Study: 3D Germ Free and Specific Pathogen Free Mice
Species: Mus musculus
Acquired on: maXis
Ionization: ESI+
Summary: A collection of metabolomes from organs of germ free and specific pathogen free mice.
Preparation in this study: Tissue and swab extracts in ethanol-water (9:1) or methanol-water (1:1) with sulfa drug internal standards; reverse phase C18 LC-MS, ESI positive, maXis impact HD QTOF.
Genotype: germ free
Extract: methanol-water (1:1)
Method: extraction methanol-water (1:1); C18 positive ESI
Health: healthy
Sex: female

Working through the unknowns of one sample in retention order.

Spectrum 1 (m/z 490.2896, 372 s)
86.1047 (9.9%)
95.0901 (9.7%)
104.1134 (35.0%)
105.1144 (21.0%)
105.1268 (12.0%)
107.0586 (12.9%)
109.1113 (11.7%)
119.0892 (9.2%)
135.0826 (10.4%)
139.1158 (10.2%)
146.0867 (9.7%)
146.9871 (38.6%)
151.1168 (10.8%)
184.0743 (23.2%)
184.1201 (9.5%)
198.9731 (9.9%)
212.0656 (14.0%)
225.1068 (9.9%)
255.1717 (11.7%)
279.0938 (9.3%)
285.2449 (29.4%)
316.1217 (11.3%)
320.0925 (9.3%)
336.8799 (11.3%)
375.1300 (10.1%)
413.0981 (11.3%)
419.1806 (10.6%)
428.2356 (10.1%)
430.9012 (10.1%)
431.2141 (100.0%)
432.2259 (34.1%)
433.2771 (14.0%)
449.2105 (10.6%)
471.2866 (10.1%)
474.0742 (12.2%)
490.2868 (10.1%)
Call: Tentative composition C22H46NNaO7P+.

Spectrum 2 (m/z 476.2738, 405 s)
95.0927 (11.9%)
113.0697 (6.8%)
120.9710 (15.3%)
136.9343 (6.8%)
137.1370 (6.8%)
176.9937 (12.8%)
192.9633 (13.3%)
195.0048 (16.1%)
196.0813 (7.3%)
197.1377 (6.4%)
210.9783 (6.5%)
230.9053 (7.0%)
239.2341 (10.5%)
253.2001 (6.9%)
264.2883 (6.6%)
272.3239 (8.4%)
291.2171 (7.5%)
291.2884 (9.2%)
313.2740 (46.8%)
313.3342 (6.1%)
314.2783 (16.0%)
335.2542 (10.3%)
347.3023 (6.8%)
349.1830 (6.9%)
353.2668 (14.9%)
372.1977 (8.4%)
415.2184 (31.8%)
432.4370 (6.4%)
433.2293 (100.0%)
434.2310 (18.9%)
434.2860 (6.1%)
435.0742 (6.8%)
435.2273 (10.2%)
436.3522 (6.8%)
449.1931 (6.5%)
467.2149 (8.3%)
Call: Composition C21H44NNaO7P+; not identified further.

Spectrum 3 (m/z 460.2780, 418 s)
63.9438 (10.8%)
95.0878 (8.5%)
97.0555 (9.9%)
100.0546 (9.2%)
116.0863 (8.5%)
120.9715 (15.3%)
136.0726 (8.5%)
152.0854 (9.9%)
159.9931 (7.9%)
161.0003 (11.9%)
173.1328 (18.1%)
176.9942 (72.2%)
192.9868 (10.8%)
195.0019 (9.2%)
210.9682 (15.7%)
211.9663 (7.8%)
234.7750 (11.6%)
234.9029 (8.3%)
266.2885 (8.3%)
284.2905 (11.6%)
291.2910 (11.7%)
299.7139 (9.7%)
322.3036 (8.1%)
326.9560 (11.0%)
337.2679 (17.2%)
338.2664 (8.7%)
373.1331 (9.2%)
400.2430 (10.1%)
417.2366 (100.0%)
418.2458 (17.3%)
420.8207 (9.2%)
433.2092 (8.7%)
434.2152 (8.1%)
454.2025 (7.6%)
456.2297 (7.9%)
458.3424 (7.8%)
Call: Tentatively the lipid LPE O-16:1 (C21H44NO6P, [M+Na]+).

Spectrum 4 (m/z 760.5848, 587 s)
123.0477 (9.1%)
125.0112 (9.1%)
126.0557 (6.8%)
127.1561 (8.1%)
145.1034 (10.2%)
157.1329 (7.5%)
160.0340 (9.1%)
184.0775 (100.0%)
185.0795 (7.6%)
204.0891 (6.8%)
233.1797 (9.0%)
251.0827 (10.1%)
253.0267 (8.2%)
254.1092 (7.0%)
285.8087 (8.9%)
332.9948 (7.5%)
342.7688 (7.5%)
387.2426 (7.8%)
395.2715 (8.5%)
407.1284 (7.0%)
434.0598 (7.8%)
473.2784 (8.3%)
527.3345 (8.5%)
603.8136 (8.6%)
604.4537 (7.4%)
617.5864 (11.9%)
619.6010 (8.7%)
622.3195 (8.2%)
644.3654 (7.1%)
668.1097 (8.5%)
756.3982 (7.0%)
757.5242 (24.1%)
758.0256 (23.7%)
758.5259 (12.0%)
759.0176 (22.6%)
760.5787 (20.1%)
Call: Composition C42H83NO8P+; not identified further.

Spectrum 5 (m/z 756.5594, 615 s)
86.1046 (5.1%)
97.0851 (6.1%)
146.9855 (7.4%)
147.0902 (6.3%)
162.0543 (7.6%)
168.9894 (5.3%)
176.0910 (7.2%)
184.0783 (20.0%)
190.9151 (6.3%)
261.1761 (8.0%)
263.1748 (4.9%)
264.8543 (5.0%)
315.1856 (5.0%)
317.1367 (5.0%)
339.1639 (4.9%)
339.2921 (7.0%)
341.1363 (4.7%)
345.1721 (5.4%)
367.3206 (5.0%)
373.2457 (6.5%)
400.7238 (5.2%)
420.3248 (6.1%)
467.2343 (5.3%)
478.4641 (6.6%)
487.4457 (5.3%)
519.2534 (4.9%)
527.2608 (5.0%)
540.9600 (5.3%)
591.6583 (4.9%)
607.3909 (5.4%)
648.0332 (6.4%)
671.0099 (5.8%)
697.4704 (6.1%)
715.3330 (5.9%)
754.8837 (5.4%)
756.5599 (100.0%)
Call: Composition C40H79NNaO10+; not identified further. Another ion of the same compound would help confirm this.

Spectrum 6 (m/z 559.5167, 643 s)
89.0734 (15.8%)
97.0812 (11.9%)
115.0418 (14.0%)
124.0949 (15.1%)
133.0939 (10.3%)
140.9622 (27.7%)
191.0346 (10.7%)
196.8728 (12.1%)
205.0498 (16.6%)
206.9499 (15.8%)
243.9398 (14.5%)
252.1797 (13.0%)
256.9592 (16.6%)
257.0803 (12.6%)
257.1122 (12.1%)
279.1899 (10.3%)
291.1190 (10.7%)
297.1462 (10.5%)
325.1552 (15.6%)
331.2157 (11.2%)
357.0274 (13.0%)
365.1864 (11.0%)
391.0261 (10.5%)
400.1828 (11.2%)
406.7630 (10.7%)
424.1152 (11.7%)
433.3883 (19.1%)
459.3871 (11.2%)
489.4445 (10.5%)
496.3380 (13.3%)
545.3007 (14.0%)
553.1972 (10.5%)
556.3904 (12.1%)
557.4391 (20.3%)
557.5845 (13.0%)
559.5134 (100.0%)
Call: Tentative composition C34H68N2NaO2+. Another ion of the same compound would help confirm this. Some main peaks are unassigned, so the spectrum may be mixed.

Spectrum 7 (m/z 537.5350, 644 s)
77.8772 (9.0%)
96.9267 (5.8%)
99.0555 (5.6%) C4H7N2O+
101.0656 (8.2%)
111.0311 (5.7%)
124.0906 (7.2%)
144.9885 (5.7%)
180.1313 (6.3%)
184.8863 (6.5%)
198.8610 (5.7%)
227.1244 (5.6%)
238.1168 (6.9%)
240.8823 (5.7%)
254.2545 (6.9%)
267.2636 (7.1%)
281.2983 (20.5%)
282.2799 (100.0%) C18H36NO+
283.2835 (21.3%)
284.2783 (6.7%)
299.3045 (21.4%) C18H39N2O+
300.3054 (12.1%)
309.1172 (7.5%)
309.8236 (5.8%)
315.1436 (5.8%)
325.6862 (8.0%)
335.2002 (6.7%)
371.1713 (7.2%)
381.8010 (12.9%)
383.8117 (6.4%)
453.7935 (5.8%)
457.7487 (5.7%)
471.8134 (6.7%)
477.2869 (6.7%)
499.2656 (5.6%)
532.3859 (5.8%)
535.2288 (6.3%)
Call: Tentative composition C34H69N2O2+. Likely class: Fatty Acyls. (p = 0.88).
Possible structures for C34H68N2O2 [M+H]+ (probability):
  38% N-[2-(hexadecanoylamino)ethyl]hexadecanamide, CCCCCCCCCCCCCCCC(=O)NCCNC(=O)CCCCCCCCCCCCCCC
  4% 2-hexyl-N-[2-(2-hexyldecanoylamino)ethyl]decanamide, CCCCCCCCC(CCCCCC)C(=O)NCCNC(=O)C(CCCCCC)CCCCCCCC
  58% something else
